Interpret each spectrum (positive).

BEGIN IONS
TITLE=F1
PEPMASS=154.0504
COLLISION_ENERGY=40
154.0511 77 precursor
136.0766 25
136.0402 100 C7H6NO2+ (loss of H2O)
126.0922 18
126.0557 8 C6H8NO2+ (loss of CO)
112.0763 12
108.0815 14
108.0451 7 C6H6NO+ (loss of CH2O2)
98.0606 6 C5H8NO+ (loss of C2O2)
95.0610 16
94.0657 8
84.0813 13
84.0449 8 C4H6NO+ (loss of C3H2O2)
82.0656 5 C5H8N+ (loss of C2O3)
END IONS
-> Ion C7H8NO3+, likely [M+H]+ of C7H7NO3; structure open.
Ranked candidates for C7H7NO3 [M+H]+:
  5-Aminosalicylic acid, Nc1ccc(O)c(C(=O)O)c1 (0.11)
  something else (0.89)

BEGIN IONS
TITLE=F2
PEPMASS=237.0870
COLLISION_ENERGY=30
237.0872 100 precursor
219.1139 15
219.0775 24 C11H11N2O3+ (loss of H2O)
213.9241 9
192.0669 33 C10H10NO3+ (loss of CH3NO)
191.1186 8
191.0823 10 C10H11N2O2+ (loss of CH2O2)
163.1242 10
140.0691 13
140.0327 13
138.0534 22
137.0710 9 C7H9N2O+ (loss of C4H4O3)
84.0813 13 C5H10N+ (loss of C6H3NO4)
81.0341 16 C5H5O+ (loss of C6H8N2O3)
END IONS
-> [M+H]+ of C11H12N2O4; a weak lead is Formylkynurenine, NC(CC(=O)c1ccccc1NC=O)C(=O)O or something close to it. A better scan would help confirm this.
Ranked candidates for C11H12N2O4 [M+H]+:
  Formylkynurenine, NC(CC(=O)c1ccccc1NC=O)C(=O)O (0.15)
  something else (0.85)

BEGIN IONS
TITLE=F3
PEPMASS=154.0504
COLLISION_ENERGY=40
154.0510 75 precursor
136.0766 17
136.0402 100 C7H6NO2+ (loss of H2O)
126.0921 16
126.0558 9 C6H8NO2+ (loss of CO)
112.0878 5
112.0764 11
108.0814 15
108.0450 8 C6H6NO+ (loss of CH2O2)
98.0607 5 C5H8NO+ (loss of C2O2)
95.0610 16
94.0658 6
84.0812 9
84.0449 7 C4H6NO+ (loss of C3H2O2)
END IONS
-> Ion C7H8NO3+, likely [M+H]+ of C7H7NO3; structure open.
Ranked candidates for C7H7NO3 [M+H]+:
  5-Aminosalicylic acid, Nc1ccc(O)c(C(=O)O)c1 (0.10)
  something else (0.90)

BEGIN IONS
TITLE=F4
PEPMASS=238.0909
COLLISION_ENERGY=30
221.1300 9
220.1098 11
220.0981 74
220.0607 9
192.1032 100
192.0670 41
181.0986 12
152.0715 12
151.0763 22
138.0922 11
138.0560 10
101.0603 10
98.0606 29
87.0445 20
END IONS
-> Tentative composition C11H13N2O4+. The selected precursor is its M+1 isotope peak.

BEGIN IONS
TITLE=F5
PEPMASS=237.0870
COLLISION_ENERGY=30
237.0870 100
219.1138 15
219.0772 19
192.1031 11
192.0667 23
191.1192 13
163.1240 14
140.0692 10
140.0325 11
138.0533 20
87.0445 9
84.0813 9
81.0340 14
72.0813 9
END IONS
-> Tentative composition C11H13N2O4+. A better scan would help confirm this.

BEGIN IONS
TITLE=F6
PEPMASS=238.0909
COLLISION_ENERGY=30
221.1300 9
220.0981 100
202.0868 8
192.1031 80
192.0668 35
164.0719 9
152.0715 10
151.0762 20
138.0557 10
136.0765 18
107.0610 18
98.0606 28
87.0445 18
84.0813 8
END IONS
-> Tentative composition C11H13N2O4+. The selected precursor is its M+1 isotope peak.

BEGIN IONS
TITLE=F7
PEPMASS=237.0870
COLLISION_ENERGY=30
237.0872 100 precursor
219.1140 18
219.0776 21 C11H11N2O3+ (loss of H2O)
192.0669 49 C10H10NO3+ (loss of CH3NO)
191.1190 11
163.1242 10
140.0692 13
140.0328 11
138.0535 25
134.0974 13 C9H12N+ (loss of C2HNO4)
87.0445 10 C4H7O2+ (loss of C7H6N2O2)
84.0814 10 C5H10N+ (loss of C6H3NO4)
81.0340 12 C5H5O+ (loss of C6H8N2O3)
70.0657 11 C4H8N+ (loss of C7H5NO4)
END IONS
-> [M+H]+ of C11H12N2O4; a weak lead is Formylkynurenine, NC(CC(=O)c1ccccc1NC=O)C(=O)O or something close to it. A better scan would help confirm this.
Ranked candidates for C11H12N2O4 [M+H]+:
  Formylkynurenine, NC(CC(=O)c1ccccc1NC=O)C(=O)O (0.17)
  something else (0.83)

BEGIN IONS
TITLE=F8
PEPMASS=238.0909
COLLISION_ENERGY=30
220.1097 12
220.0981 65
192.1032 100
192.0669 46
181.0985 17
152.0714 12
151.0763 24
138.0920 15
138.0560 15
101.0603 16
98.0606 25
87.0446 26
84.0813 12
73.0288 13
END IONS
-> Tentative composition C11H13N2O4+. The selected precursor is its M+1 isotope peak.

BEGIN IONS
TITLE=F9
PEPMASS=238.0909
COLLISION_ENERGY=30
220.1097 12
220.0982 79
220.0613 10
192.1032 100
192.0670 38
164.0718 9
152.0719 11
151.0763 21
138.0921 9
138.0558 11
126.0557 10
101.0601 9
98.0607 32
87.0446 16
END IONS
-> Tentative composition C11H13N2O4+. The selected precursor is its M+1 isotope peak.

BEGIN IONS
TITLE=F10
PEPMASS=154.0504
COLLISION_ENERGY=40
154.0511 65 precursor
136.0767 20
136.0403 100 C7H6NO2+ (loss of H2O)
126.0923 16
126.0559 8 C6H8NO2+ (loss of CO)
112.0875 5
112.0765 10
108.0816 13
108.0451 6 C6H6NO+ (loss of CH2O2)
98.0608 5 C5H8NO+ (loss of C2O2)
95.0610 15
94.0658 6
84.0813 11
84.0450 6 C4H6NO+ (loss of C3H2O2)
END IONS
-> Ion C7H8NO3+, likely [M+H]+ of C7H7NO3; structure open.
Ranked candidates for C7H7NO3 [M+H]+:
  5-Aminosalicylic acid, Nc1ccc(O)c(C(=O)O)c1 (0.11)
  something else (0.89)

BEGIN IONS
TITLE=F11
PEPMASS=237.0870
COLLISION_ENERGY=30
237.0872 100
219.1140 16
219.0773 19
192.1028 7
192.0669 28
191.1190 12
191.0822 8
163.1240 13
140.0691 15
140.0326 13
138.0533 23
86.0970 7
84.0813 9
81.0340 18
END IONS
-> Tentative composition C11H13N2O4+. A better scan would help confirm this.

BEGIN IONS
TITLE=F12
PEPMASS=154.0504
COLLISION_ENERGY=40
154.0511 70 precursor
136.0766 19
136.0402 100 C7H6NO2+ (loss of H2O)
126.0922 15
126.0559 9 C6H8NO2+ (loss of CO)
112.0877 5
112.0764 9
108.0815 13
108.0450 8 C6H6NO+ (loss of CH2O2)
98.0606 6 C5H8NO+ (loss of C2O2)
95.0609 17
94.0657 8
84.0813 13
84.0449 8 C4H6NO+ (loss of C3H2O2)
END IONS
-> Ion C7H8NO3+, likely [M+H]+ of C7H7NO3; structure open.
Ranked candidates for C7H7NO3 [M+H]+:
  5-Aminosalicylic acid, Nc1ccc(O)c(C(=O)O)c1 (0.11)
  something else (0.89)

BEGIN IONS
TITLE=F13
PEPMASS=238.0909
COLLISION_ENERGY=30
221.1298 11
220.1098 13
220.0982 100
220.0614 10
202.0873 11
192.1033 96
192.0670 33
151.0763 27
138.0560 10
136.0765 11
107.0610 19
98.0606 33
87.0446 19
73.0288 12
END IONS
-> Tentative composition C11H13N2O4+. The selected precursor is its M+1 isotope peak.

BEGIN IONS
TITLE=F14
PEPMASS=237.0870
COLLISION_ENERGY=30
237.0871 100 precursor
219.1139 28
219.0775 19 C11H11N2O3+ (loss of H2O)
193.0982 10 C10H13N2O2+ (loss of CO2)
192.0668 59 C10H10NO3+ (loss of CH3NO)
140.0692 16
140.0329 11
138.0534 23
137.0720 14 C7H9N2O+ (loss of C4H4O3)
134.0972 16 C9H12N+ (loss of C2HNO4)
86.0969 10
84.0812 18 C5H10N+ (loss of C6H3NO4)
72.0812 10
70.0656 19 C4H8N+ (loss of C7H5NO4)
END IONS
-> [M+H]+ of C11H12N2O4; a weak lead is Formylkynurenine, NC(CC(=O)c1ccccc1NC=O)C(=O)O or something close to it. A better scan would help confirm this.
Ranked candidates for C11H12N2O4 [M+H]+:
  Formylkynurenine, NC(CC(=O)c1ccccc1NC=O)C(=O)O (0.17)
  something else (0.83)

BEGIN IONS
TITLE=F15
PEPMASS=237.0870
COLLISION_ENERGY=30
237.0872 100 precursor
219.1140 20
219.0776 21 C11H11N2O3+ (loss of H2O)
192.0670 37 C10H10NO3+ (loss of CH3NO)
191.1191 10
163.1238 10
140.0692 13
140.0328 15
138.0537 19
134.0974 11 C9H12N+ (loss of C2HNO4)
84.0814 13 C5H10N+ (loss of C6H3NO4)
81.0341 14 C5H5O+ (loss of C6H8N2O3)
72.0813 9
70.0657 14 C4H8N+ (loss of C7H5NO4)
END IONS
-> [M+H]+ of C11H12N2O4; a weak lead is Formylkynurenine, NC(CC(=O)c1ccccc1NC=O)C(=O)O or something close to it. A better scan would help confirm this.
Ranked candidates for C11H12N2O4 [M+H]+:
  Formylkynurenine, NC(CC(=O)c1ccccc1NC=O)C(=O)O (0.17)
  something else (0.83)

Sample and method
MS platform: Thermo Orbitrap Exploris 480
Study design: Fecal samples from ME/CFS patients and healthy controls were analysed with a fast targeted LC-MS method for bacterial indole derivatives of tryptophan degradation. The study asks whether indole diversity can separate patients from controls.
This injection: clinical group: healthy control; material: feces; extract: 50% methanol, C18 solid phase extraction; condition: Control; sample source: Fecal sample
Study: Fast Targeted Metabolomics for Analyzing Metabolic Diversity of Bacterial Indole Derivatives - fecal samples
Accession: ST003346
